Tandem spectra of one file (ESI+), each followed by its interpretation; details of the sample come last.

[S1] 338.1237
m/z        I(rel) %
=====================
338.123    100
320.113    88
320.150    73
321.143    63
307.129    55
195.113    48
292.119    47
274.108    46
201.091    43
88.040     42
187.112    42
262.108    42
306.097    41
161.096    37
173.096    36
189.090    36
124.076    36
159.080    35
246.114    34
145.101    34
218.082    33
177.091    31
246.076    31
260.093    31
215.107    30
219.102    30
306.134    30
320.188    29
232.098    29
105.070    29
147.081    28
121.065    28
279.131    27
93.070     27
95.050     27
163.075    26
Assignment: Tentative composition C16H20NO7+. RT 278 s.
Peaks: 88.040 C3H6NO2+; 93.070 C7H9+; 95.050 C6H7O+; 105.070 C8H9+; 121.065 C8H9O+; 124.076 C7H10NO+; 145.101 C11H13+; 147.081 C10H11O+; 159.080 C11H11O+; 161.096 C11H13O+; 163.075 C10H11O2+; 173.096 C12H13O+; 177.091 C11H13O2+; 187.112 C13H15O+; 201.091 C13H13O2+; 215.107 C14H15O2+; 218.082 C12H12NO3+; 219.102 C13H15O3+; 232.098 C13H14NO3+; 246.076 C13H12NO4+ loss of C3H8O3; 246.114 C14H16NO3+ loss of C2H4O4; 260.093 C14H14NO4+ loss of C2H6O3; 262.108 C14H16NO4+ loss of C2H4O3; 274.108 C15H16NO4+ loss of CH2O2 + H2O; 292.119 C15H18NO5+ loss of CH2O2; 306.097 C15H16NO6+ loss of CH4O; 320.113 C16H18NO6+ loss of H2O; 338.123 C16H20NO7+ precursor

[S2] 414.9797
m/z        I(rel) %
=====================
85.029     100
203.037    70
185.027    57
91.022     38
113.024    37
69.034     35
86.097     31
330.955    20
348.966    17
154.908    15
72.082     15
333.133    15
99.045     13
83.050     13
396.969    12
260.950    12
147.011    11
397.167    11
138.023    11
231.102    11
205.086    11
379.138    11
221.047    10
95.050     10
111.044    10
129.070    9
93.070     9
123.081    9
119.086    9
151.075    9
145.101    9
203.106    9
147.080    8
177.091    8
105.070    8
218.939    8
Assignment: By mass alone: 145.101 C11H13+, 129.070 C10H9+, 119.086 C9H11+, 113.024 C5H5O3+, 111.044 C6H7O2+, 105.070 C8H9+, 99.045 C5H7O2+, 95.050 C6H7O+, 93.070 C7H9+, 86.097 C5H12N+, 85.029 C4H5O2+, 83.050 C5H7O+, 72.082 C4H10N+. Possible markers: 86.097 (leucine or isoleucine immonium). RT 278 s.

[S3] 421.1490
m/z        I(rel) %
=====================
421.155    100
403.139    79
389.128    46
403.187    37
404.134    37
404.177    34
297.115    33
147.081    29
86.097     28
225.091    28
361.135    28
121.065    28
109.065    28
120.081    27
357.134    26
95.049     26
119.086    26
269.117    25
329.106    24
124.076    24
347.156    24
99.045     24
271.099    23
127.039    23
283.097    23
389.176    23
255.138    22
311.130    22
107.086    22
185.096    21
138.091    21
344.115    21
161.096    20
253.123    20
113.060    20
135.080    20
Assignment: Losses from the precursor: H2O to 403.139, CH2O2 + H2O to 357.134. By mass alone: 135.080 C9H11O+, 127.039 C6H7O3+, 124.076 C7H10NO+, 121.065 C8H9O+, 120.081 C8H10N+, 119.086 C9H11+, 113.060 C6H9O2+, 109.065 C7H9O+, 107.086 C8H11+, 99.045 C5H7O2+, 95.049 C6H7O+, 86.097 C5H12N+. Possible markers: 120.081 (phenylalanine immonium), 86.097 (leucine or isoleucine immonium). RT 278 s.

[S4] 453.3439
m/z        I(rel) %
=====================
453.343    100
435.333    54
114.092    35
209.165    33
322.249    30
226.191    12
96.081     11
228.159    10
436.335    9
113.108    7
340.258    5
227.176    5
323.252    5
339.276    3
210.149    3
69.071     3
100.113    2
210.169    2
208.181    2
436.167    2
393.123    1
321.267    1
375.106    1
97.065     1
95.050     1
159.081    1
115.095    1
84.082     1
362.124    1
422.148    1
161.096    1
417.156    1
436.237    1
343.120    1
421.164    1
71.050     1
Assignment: Ion formula C24H45N4O4+; adduct and structure open. Class: Lactams. RT 278 s.
Peaks: 69.071 C5H9+; 96.081 C6H10N+; 100.113 C6H14N+; 113.108 C6H13N2+; 114.092 C6H12NO+; 209.165 C12H21N2O+; 210.149 C12H20NO2+; 226.191 C12H24N3O+; 227.176 C12H23N2O2+; 339.276 C18H35N4O2+; 453.343 C24H45N4O4+ precursor

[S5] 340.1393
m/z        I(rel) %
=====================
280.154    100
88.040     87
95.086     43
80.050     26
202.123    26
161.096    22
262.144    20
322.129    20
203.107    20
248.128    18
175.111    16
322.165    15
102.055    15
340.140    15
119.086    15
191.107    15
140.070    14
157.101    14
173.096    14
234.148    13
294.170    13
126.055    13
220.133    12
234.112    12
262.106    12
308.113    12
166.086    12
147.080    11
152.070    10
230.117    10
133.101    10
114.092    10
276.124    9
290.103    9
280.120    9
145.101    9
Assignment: Ion formula C16H22NO7+; adduct and structure open. RT 279 s.
Peaks: 80.050 C5H6N+; 88.040 C3H6NO2+; 95.086 C7H11+; 102.055 C4H8NO2+; 114.092 C6H12NO+; 119.086 C9H11+; 126.055 C6H8NO2+; 140.070 C7H10NO2+; 145.101 C11H13+; 147.080 C10H11O+; 152.070 C8H10NO2+; 157.101 C12H13+; 161.096 C11H13O+; 166.086 C9H12NO2+; 173.096 C12H13O+; 175.111 C12H15O+; 191.107 C12H15O2+; 202.123 C13H16NO+; 203.107 C13H15O2+; 248.128 C14H18NO3+ loss of C2H4O4; 262.144 C15H20NO3+ loss of CH2O4; 276.124 C15H18NO4+ loss of CH2O2 + H2O; 280.120 C14H18NO5+ loss of C2H4O2; 290.103 C15H16NO5+ loss of CH6O2; 308.113 C15H18NO6+ loss of CH4O; 322.129 C16H20NO6+ loss of H2O; 340.140 C16H22NO7+ precursor

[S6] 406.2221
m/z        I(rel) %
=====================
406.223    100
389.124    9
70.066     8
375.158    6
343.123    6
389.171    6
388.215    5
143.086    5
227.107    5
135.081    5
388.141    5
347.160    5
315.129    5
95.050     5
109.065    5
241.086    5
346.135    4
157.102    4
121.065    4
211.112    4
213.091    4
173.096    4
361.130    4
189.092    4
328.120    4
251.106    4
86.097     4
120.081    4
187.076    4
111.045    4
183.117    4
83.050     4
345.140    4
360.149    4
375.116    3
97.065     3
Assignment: Ion formula C22H32NO6+; adduct and structure open. A better scan would help confirm this. RT 279 s.
Peaks: 83.050 C5H7O+; 95.050 C6H7O+; 97.065 C6H9O+; 109.065 C7H9O+; 111.045 C6H7O2+; 121.065 C8H9O+; 135.081 C9H11O+; 143.086 C11H11+; 157.102 C12H13+; 173.096 C12H13O+; 183.117 C14H15+; 187.076 C12H11O2+; 189.092 C12H13O2+; 211.112 C15H15O+; 213.091 C14H13O2+; 227.107 C15H15O2+; 406.223 C22H32NO6+ precursor

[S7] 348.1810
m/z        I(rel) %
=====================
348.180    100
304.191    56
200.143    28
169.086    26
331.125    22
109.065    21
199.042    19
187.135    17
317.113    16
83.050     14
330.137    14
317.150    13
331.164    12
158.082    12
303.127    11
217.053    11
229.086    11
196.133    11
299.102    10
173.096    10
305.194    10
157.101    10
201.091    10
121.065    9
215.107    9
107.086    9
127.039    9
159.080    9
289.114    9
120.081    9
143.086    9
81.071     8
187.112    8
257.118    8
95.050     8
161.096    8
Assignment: Tentative composition C19H26NO5+. RT 280 s.
Peaks: 81.071 C6H9+; 83.050 C5H7O+; 95.050 C6H7O+; 107.086 C8H11+; 109.065 C7H9O+; 121.065 C8H9O+; 127.039 C6H7O3+; 143.086 C11H11+; 157.101 C12H13+; 158.082 C7H12NO3+; 159.080 C11H11O+; 161.096 C11H13O+; 169.086 C9H13O3+; 173.096 C12H13O+; 187.112 C13H15O+; 187.135 C13H17N+•; 196.133 C11H18NO2+; 200.143 C14H18N+; 201.091 C13H13O2+; 215.107 C14H15O2+; 229.086 C14H13O3+; 257.118 C16H17O3+ loss of C3H9NO2; 304.191 C18H26NO3+ loss of CO2; 348.180 C19H26NO5+ precursor

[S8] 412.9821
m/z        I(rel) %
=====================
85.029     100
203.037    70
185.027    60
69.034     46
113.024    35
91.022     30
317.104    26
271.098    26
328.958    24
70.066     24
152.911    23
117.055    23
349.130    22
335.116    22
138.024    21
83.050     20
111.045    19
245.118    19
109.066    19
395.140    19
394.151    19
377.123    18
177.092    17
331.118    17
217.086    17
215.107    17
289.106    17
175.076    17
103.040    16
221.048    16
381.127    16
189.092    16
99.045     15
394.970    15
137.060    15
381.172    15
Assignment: By mass alone: 137.060 C8H9O2+, 117.055 C5H9O3+, 113.024 C5H5O3+, 109.066 C7H9O+, 103.040 C4H7O3+, 85.029 C4H5O2+, 69.034 C4H5O+. RT 280 s.

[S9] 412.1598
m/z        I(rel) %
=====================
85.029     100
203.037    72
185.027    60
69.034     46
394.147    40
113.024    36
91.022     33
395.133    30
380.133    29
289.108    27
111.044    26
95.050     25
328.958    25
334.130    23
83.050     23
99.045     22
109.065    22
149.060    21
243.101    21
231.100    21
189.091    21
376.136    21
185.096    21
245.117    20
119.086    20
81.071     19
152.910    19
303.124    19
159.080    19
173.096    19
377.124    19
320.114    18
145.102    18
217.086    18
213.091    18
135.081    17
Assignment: Tentative composition C19H26NO9+. RT 281 s.
Peaks: 69.034 C4H5O+; 81.071 C6H9+; 83.050 C5H7O+; 85.029 C4H5O2+; 95.050 C6H7O+; 99.045 C5H7O2+; 109.065 C7H9O+; 111.044 C6H7O2+; 113.024 C5H5O3+; 119.086 C9H11+; 135.081 C9H11O+; 145.102 C11H13+; 149.060 C9H9O2+; 159.080 C11H11O+; 173.096 C12H13O+; 185.096 C13H13O+; 189.091 C12H13O2+; 213.091 C14H13O2+; 217.086 C13H13O3+; 289.108 C16H17O5+; 303.124 C17H19O5+; 320.114 C16H18NO6+ loss of C3H8O3; 334.130 C17H20NO6+ loss of C2H6O3; 377.124 C19H21O8+ loss of H2O + NH3

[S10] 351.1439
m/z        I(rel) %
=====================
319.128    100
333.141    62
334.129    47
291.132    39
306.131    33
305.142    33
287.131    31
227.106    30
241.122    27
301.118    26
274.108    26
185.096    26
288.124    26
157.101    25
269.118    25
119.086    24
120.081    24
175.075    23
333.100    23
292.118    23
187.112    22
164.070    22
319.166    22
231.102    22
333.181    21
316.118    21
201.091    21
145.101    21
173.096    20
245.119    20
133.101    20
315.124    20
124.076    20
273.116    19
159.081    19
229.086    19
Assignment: Losses from the precursor: 2 H2O to 315.124. By mass alone: 145.101 C11H13+, 120.081 C8H10N+, 119.086 C9H11+. Possible markers: 120.081 (phenylalanine immonium). RT 281 s.

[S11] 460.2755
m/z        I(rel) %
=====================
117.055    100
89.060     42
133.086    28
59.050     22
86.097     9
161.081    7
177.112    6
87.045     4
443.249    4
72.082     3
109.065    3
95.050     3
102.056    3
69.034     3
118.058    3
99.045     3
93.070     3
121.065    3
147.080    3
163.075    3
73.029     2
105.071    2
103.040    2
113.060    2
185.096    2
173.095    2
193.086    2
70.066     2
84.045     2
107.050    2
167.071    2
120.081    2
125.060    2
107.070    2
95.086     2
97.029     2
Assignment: [M+NH4]+ of C19H38O11, probably COC(=O)COCCOCCOCCOCCOCCOCCOCCOCCO. Class: Carboxylic acids and derivatives. RT 281 s.
Structure candidates for C19H38O11 [M+NH4]+, most likely first: COC(=O)COCCOCCOCCOCCOCCOCCOCCOCCO (0.70); O=C(O)CCOCCOCCOCCOCCOCCOCCOCCOCCO (0.05); something else (0.25)
Peaks: 59.050 C3H7O+; 87.045 C4H7O2+; 89.060 C4H9O2+; 117.055 C5H9O3+; 161.081 C7H13O4+; 177.112 C8H17O4+; 443.249 C19H39O11+ loss of NH3

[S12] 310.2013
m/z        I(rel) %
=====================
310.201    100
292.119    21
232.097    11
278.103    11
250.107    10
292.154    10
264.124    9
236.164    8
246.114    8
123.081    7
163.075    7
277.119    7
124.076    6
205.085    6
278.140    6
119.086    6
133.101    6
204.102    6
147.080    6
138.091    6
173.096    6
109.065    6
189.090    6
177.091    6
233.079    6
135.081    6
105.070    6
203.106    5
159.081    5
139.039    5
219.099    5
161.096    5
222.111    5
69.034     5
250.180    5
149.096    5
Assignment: C17H28NO4+; most likely C17H27NO4 as [M+H]+. No structure assigned. RT 282 s.

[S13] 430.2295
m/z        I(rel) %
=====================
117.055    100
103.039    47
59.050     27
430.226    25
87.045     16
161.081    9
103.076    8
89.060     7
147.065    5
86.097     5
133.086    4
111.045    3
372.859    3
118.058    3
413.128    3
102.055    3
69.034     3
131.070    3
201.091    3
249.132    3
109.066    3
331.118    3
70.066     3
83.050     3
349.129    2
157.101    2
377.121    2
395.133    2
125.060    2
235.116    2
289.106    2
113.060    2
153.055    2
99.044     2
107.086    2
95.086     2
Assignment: [M+NH4]+ of C17H32O11; best candidate, uncertain: COC(=O)COCCOCCOCCOCCOCCOCCOCC(=O)O. RT 283 s.
Structure candidates for C17H32O11 [M+NH4]+, most likely first: COC(=O)COCCOCCOCCOCCOCCOCCOCC(=O)O (0.53); something else (0.47)
Peaks: 59.050 C3H7O+; 87.045 C4H7O2+; 89.060 C4H9O2+; 103.039 C4H7O3+; 103.076 C5H11O2+; 117.055 C5H9O3+; 147.065 C6H11O4+; 161.081 C7H13O4+; 430.226 C17H36NO11+ precursor

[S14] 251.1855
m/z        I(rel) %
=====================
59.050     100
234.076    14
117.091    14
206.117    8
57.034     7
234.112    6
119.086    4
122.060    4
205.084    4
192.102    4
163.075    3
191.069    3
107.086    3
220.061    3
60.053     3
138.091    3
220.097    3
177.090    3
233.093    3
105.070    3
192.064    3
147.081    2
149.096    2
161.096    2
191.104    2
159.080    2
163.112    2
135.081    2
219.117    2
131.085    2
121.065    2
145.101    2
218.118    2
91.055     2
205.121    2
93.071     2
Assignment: C12H27O5+; most likely C12H26O5 as [M+H]+. No structure assigned. Class: Organooxygen compounds. A better scan would help confirm this. RT 285 s.
Structure candidates for C12H26O5 [M+H]+, most likely first: Tetrapropylene glycol, CC(O)COC(C)COC(C)COC(C)CO (0.48); CC(O)COCC(C)OC(C)COCC(C)O (0.06); 1-[2-[2-(2-hydroxypropoxy)propoxy]propoxy]propan-2-ol, CC(O)COCC(C)OCC(C)OCC(C)O (0.05); 3-[3-[3-(3-hydroxypropoxy)propoxy]propoxy]propan-1-ol, OCCCOCCCOCCCOCCCO (0.03); something else (0.38)
Peaks: 57.034 C3H5O+; 59.050 C3H7O+; 117.091 C6H13O2+; 119.086 C9H11+

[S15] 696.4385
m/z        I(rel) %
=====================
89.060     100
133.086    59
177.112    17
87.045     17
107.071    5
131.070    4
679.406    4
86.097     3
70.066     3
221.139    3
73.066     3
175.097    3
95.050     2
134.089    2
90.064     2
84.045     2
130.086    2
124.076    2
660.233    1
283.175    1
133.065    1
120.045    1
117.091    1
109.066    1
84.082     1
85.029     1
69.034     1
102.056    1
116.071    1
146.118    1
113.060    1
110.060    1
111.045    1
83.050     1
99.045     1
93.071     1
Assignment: [M+NH4]+ of C30H62O16, probably HO-PEG15-OH, OCCOCCOCCOCCOCCOCCOCCOCCOCCOCCOCCOCCOCCOCCOCCO. Class: Organooxygen compounds. RT 285 s.
Structure candidates for C30H62O16 [M+NH4]+, most likely first: HO-PEG15-OH, OCCOCCOCCOCCOCCOCCOCCOCCOCCOCCOCCOCCOCCOCCOCCO (0.87); something else (0.13)
Peaks: 87.045 C4H7O2+; 89.060 C4H9O2+; 107.071 C4H11O3+; 131.070 C6H11O3+; 177.112 C8H17O4+

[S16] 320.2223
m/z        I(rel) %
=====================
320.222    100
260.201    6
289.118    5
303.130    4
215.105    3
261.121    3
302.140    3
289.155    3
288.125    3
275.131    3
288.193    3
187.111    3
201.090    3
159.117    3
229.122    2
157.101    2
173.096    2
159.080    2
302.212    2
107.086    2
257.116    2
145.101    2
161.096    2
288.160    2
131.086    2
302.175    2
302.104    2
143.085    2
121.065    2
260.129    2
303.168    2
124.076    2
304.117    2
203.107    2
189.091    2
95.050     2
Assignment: Tentative composition C19H30NO3+. RT 286 s.

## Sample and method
Listed for the study as a whole: Synechococcus, environmental samples
MS platform: Q Exactive
Sample metadata: method: Neg mode, MS1; material: marine DOM
Dataset: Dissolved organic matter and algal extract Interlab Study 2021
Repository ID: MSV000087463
